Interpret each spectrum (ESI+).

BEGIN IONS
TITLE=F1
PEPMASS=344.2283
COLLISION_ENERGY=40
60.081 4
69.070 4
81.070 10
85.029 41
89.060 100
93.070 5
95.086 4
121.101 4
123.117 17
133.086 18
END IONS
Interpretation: Tentatively heptaethylene glycol, OCCOCCOCCOCCOCCOCCOCCO (C14H30O8, [M+NH4]+). Likely class: Organooxygen compounds.
Peaks:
  133.086 C6H13O3+
  123.117 C9H15+
  95.086 C7H11+
  93.070 C7H9+
  89.060 C4H9O2+
  85.029 C4H5O2+
  81.070 C6H9+
Possible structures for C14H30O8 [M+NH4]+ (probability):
  heptaethylene glycol, OCCOCCOCCOCCOCCOCCOCCO, p=60%
  not listed, p=40%

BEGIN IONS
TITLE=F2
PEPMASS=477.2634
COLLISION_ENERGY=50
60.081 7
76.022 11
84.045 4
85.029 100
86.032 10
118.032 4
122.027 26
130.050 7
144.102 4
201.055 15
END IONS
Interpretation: Ion formula probably C22H41N2O7S+.
Peaks:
  144.102 C7H14NO2+
  130.050 C5H8NO3+
  122.027 C3H8NO2S+
  85.029 C4H5O2+
  76.022 C2H6NS+
  60.081 C3H10N+

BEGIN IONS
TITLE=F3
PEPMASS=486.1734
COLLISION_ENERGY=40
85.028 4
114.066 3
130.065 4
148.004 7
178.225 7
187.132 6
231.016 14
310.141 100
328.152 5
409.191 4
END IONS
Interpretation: Ion formula probably C23H29NNaO9+. Another ion of the same compound would help confirm this.
Peaks:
  328.152 C17H23NNaO4+ (loss of C6H6O5)
  310.141 C17H21NNaO3+ (loss of C6H8O6)
  187.132 C10H19O3+

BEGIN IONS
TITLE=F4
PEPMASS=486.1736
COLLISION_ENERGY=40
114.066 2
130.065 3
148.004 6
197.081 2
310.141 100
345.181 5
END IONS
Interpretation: Ion formula probably C23H29NNaO9+. Another ion of the same compound would help confirm this.
Peaks:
  310.141 C17H21NNaO3+ (loss of C6H8O6)

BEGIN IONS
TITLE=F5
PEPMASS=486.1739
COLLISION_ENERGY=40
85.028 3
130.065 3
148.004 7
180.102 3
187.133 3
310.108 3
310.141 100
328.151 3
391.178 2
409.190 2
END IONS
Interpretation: Ion formula probably C23H29NNaO9+. Another ion of the same compound would help confirm this.
Peaks:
  310.141 C17H21NNaO3+ (loss of C6H8O6)

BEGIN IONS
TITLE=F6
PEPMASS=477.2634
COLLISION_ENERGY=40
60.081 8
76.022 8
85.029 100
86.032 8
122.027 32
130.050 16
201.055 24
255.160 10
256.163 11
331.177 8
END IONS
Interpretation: Ion formula probably C22H41N2O7S+.
Peaks:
  255.160 C14H23O4+
  130.050 C5H8NO3+
  122.027 C3H8NO2S+
  85.029 C4H5O2+
  76.022 C2H6NS+
  60.081 C3H10N+

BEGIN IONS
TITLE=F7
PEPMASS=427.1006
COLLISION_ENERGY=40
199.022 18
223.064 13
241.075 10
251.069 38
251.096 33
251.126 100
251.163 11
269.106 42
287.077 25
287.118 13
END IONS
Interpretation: The ion is C20H20NaO9+. A better scan would help confirm this.

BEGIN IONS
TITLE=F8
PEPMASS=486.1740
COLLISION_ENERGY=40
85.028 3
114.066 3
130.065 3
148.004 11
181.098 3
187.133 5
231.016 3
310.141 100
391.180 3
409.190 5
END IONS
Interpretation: Ion formula probably C23H29NNaO9+. Another ion of the same compound would help confirm this.
Peaks:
  310.141 C17H21NNaO3+ (loss of C6H8O6)
  187.133 C10H19O3+

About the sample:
Study organism: Homo sapiens
Title: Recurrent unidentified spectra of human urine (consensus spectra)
